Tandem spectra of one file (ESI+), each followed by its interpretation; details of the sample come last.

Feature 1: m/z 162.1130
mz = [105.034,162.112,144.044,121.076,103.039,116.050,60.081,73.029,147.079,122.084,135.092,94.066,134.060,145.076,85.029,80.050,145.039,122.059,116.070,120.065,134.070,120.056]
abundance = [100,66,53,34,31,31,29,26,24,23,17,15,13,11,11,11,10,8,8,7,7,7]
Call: Tentative composition C7H16NO3+. RT 12.1 min.

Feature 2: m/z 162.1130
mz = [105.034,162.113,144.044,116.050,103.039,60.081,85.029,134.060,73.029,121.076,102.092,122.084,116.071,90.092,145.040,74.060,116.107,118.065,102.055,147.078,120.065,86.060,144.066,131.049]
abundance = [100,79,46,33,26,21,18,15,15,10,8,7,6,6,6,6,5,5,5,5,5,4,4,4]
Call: Tentative composition C7H16NO3+. RT 12.1 min.

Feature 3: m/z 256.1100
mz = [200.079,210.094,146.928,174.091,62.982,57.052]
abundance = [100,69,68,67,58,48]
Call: Tentative composition C13H19ClNO2+. This scan alone may not settle the call. RT 12.1 min.

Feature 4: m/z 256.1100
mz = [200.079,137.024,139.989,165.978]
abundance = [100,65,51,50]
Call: Tentative composition C13H19ClNO2+. This scan alone may not settle the call. RT 12.1 min.

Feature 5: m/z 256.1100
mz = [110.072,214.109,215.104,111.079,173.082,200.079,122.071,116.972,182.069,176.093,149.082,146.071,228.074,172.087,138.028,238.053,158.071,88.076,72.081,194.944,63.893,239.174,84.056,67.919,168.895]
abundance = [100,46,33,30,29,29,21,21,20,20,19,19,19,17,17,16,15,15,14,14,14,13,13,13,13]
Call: Tentative composition C13H19ClNO2+. This scan alone may not settle the call. RT 12.1 min.

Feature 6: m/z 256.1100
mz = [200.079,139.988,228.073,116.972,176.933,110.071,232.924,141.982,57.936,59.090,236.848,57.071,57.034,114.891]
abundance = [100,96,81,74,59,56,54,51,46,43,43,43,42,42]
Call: Tentative composition C13H19ClNO2+. This scan alone may not settle the call. RT 12.1 min.

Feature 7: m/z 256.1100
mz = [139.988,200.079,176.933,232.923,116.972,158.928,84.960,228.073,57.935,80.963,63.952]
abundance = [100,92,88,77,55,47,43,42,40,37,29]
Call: Tentative composition C13H19ClNO2+. This scan alone may not settle the call. RT 12.1 min.

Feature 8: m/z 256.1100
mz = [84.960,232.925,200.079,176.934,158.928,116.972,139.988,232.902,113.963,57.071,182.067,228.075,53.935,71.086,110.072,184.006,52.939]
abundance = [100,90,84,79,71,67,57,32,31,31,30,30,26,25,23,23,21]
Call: Tentative composition C13H19ClNO2+. This scan alone may not settle the call. RT 12.1 min.

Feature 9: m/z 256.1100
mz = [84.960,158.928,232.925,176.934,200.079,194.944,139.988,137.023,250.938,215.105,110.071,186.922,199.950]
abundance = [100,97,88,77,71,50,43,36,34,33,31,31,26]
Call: Tentative composition C13H19ClNO2+. This scan alone may not settle the call. RT 12.2 min.

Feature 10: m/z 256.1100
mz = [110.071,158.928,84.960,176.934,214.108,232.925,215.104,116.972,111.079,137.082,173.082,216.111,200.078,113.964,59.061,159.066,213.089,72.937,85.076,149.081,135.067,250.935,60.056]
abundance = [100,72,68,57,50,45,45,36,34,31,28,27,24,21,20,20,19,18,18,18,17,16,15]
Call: Tentative composition C13H19ClNO2+. This scan alone may not settle the call. RT 12.2 min.

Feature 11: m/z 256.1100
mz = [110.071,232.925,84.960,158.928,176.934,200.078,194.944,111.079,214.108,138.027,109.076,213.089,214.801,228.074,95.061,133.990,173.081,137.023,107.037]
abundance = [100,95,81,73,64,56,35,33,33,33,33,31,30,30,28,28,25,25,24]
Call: Tentative composition C13H19ClNO2+. This scan alone may not settle the call. RT 12.2 min.

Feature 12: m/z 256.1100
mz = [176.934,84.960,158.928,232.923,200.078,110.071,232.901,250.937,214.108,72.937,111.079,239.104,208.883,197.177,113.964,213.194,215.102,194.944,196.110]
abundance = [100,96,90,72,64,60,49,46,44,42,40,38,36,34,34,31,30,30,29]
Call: Tentative composition C13H19ClNO2+. This scan alone may not settle the call. RT 12.2 min.

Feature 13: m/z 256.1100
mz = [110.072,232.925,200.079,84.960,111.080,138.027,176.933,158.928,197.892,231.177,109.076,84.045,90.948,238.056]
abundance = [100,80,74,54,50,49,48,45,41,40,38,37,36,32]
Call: Tentative composition C13H19ClNO2+. This scan alone may not settle the call. RT 12.2 min.

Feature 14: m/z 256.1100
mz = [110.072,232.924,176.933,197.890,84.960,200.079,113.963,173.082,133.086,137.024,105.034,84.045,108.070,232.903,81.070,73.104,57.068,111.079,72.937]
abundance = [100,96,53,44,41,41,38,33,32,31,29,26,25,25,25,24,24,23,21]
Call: Tentative composition C13H19ClNO2+. This scan alone may not settle the call. RT 12.2 min.

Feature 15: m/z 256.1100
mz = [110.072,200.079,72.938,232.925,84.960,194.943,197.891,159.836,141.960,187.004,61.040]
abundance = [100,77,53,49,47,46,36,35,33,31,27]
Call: Tentative composition C13H19ClNO2+. This scan alone may not settle the call. RT 12.2 min.

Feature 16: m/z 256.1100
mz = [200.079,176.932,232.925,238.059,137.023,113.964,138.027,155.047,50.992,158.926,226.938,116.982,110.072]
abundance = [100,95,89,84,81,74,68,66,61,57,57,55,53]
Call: Tentative composition C13H19ClNO2+. This scan alone may not settle the call. RT 12.2 min.

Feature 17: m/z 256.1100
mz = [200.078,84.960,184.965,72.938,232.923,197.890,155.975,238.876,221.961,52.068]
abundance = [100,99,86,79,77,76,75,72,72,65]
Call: Tentative composition C13H19ClNO2+. This scan alone may not settle the call. RT 12.2 min.

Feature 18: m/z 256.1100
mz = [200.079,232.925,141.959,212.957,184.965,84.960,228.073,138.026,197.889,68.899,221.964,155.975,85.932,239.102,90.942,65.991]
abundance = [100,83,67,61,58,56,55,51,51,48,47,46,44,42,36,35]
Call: Tentative composition C13H19ClNO2+. This scan alone may not settle the call. RT 12.3 min.

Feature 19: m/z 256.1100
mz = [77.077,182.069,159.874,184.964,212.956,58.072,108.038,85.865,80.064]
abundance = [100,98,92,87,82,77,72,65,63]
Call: Tentative composition C13H19ClNO2+. This scan alone may not settle the call. RT 12.3 min.

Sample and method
Mass spectrometer: Q Exactive Plus
Run type: blank
Method: positive mode, Q Exactive Plus
Study: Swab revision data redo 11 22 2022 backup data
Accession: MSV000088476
